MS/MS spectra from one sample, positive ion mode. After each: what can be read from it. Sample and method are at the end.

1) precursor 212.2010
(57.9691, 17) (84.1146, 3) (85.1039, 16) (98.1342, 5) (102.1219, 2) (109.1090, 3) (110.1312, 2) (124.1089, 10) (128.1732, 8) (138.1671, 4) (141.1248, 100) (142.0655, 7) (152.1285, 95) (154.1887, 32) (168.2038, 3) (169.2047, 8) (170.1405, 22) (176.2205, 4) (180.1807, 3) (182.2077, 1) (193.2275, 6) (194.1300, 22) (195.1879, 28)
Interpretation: Tentative composition C13H26NO+. Some main peaks are unassigned, so the spectrum may be mixed. Retention 31.1 min.

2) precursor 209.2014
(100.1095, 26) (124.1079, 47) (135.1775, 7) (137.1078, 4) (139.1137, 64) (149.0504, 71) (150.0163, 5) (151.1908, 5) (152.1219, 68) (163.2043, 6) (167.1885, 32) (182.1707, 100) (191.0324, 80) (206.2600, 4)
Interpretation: Composition C13H25N2+; not identified further. A better scan would help confirm this. Retention 30.7 min.

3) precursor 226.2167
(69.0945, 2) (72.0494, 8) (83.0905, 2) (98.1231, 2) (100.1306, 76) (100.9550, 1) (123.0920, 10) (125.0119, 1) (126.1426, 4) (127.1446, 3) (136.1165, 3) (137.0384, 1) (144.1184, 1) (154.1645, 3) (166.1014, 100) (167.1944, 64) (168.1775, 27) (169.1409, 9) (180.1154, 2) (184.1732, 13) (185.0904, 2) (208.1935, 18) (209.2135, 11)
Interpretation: Tentative composition C14H28NO+. A better scan would help confirm this. Retention 31.1 min.

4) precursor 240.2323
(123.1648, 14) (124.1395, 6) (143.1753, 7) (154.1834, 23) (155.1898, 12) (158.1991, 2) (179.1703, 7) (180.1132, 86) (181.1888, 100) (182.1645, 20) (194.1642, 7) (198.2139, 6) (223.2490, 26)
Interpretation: Tentative composition C15H30NO+. A better scan would help confirm this. Retention 31.2 min.

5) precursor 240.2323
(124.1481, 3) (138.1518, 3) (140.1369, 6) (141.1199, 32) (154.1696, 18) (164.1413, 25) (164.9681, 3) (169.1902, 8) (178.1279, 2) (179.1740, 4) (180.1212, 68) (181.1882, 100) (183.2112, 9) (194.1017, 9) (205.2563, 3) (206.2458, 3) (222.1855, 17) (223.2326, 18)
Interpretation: Tentative composition C15H30NO+. A better scan would help confirm this. Retention 30.8 min.

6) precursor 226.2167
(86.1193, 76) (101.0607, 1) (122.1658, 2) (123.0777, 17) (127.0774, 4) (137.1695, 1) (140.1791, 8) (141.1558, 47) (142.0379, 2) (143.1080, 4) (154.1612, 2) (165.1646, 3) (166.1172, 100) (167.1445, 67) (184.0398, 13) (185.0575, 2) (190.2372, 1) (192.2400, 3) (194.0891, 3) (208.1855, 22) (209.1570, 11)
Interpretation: Tentative composition C14H28NO+. A better scan would help confirm this. Retention 30.7 min.

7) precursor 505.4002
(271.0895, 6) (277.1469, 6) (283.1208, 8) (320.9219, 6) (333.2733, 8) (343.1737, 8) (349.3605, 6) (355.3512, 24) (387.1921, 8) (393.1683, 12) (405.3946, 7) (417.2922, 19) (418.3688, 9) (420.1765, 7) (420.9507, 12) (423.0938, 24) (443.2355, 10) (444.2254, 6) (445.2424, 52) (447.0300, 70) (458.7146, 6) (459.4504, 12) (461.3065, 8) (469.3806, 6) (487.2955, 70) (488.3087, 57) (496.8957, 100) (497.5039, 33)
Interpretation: Tentative composition C30H53N2O4+. A better scan would help confirm this. Retention 31.1 min.

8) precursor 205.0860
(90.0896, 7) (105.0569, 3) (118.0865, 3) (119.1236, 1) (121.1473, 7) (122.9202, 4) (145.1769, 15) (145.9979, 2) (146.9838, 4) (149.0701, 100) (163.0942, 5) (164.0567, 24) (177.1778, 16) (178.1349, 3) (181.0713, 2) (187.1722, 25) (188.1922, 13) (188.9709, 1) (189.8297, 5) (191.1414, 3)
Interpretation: Tentative composition C12H13O3+. A better scan would help confirm this. Some main peaks are unassigned, so the spectrum may be mixed. Retention 30.8 min.

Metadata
MS platform: LTQ Velos ETD
Preparation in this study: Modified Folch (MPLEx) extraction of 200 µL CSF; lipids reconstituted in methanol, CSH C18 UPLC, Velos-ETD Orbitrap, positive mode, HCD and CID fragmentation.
Run type: pooled QC
Method: lipidomics LC-MS/MS positive mode
Study: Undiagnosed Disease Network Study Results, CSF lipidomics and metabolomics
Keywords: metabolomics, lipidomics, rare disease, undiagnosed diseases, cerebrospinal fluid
